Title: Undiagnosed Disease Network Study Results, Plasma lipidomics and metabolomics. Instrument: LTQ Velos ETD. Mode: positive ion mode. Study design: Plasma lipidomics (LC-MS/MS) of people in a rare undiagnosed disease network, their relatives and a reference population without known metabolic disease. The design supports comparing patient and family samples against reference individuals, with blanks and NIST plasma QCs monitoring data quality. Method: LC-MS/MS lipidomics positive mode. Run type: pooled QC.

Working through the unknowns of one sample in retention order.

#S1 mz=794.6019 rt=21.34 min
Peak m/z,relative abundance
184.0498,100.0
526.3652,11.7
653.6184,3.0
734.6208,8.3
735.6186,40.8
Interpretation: A weak lead: PC 38:3, C46H86NO8P, [M+H-H2O]+. Confidence 0.62.

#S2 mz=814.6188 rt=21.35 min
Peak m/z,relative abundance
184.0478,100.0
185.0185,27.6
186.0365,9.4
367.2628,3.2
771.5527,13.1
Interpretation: Ion formula probably C46H87NO8P+. The selected precursor is its M+2 isotope peak.

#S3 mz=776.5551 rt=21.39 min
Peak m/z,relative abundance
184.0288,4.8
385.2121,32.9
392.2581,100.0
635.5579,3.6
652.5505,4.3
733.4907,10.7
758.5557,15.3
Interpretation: Ion formula probably C45H79NO7P+. Confidence 0.67.

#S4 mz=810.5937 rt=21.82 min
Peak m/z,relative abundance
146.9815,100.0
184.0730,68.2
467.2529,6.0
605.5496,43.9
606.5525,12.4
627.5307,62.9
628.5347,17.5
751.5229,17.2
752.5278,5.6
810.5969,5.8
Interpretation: Mass differences fit C3H9N to 751.5229. Ion formula probably C44H86NNaO8P+. This scan alone may not settle the call. Confidence 0.88.

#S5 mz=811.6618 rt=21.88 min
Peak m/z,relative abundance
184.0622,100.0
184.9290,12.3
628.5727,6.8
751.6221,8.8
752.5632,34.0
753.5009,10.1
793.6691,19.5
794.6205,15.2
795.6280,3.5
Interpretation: A weak lead: SM 42:3;O2, C47H91N2O6P, [M+H]+. This scan alone may not settle the call. Confidence 0.66.

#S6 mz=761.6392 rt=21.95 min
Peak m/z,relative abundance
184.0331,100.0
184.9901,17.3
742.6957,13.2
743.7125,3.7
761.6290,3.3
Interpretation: Ion formula probably C43H88N2O6P+. The selected precursor is its M+2 isotope peak.

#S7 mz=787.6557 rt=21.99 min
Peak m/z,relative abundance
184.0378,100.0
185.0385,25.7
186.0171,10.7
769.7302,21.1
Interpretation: Ion formula probably C45H90N2O6P+. The selected precursor is its M+2 isotope peak.

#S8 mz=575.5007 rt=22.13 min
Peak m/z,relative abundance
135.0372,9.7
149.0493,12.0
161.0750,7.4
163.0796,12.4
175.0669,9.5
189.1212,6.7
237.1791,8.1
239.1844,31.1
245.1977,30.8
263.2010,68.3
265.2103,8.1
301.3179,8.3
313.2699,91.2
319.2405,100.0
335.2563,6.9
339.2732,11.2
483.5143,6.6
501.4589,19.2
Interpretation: The ion is C37H67O4+. This scan alone may not settle the call. Much of the strong signal is not assigned to this ion.

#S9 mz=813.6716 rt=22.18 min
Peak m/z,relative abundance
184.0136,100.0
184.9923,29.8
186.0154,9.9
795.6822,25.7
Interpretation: A weak lead: SM 42:3;O2, C47H91N2O6P, [M+H]+. The selected precursor is its M+2 isotope peak. Confidence 0.57.

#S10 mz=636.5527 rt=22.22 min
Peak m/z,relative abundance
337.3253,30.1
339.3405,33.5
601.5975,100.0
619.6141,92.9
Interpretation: Reads as inorganic or metal-containing ion. Confidence 0.80.

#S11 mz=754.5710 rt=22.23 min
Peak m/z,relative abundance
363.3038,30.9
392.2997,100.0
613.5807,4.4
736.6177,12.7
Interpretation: Ion formula probably C43H81NO7P+.

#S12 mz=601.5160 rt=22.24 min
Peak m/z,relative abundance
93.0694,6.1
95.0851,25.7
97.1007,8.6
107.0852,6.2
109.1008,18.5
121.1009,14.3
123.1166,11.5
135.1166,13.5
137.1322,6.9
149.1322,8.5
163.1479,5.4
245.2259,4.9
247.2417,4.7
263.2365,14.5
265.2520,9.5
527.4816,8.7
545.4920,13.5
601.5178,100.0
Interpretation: Fragments: 263.2365 C18H31O+, 121.1009 C9H13+, 109.1008 C8H13+, 95.0851 C7H11+. Ion formula probably C39H69O4+. Confidence 0.85.

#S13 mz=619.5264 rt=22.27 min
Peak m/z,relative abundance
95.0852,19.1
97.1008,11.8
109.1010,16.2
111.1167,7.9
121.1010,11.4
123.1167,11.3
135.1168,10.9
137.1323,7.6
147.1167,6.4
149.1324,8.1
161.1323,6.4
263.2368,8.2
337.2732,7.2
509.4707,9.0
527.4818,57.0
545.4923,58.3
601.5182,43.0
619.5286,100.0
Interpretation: Mass differences fit H2O to 601.5182. C39H71O5+; most likely C39H70O5 as [M+H]+. No structure assigned. Confidence 0.85.

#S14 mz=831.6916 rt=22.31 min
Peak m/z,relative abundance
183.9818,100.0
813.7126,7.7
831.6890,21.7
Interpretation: Ion formula probably C47H96N2O7P+. This scan alone may not settle the call. Much of the strong signal is not assigned to this ion.

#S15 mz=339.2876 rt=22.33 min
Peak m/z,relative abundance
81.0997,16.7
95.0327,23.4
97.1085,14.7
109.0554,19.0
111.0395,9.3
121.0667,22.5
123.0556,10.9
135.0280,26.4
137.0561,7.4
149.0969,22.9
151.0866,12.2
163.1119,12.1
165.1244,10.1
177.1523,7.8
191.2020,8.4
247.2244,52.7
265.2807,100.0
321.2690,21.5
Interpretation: The ion is C21H39O3+. This scan alone may not settle the call. Much of the strong signal is not assigned to this ion.
